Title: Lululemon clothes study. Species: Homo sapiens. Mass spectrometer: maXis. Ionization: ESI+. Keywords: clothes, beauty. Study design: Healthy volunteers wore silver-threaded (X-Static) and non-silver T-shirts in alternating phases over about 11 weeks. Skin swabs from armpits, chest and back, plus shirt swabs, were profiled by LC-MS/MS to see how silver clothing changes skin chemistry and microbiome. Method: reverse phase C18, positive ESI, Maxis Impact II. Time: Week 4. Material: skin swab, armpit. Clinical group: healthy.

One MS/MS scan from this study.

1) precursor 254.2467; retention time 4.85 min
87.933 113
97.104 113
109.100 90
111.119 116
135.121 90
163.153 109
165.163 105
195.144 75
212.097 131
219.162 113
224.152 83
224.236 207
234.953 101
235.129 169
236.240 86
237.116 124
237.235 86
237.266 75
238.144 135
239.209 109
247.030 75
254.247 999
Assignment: Ion formula probably C16H32NO+.
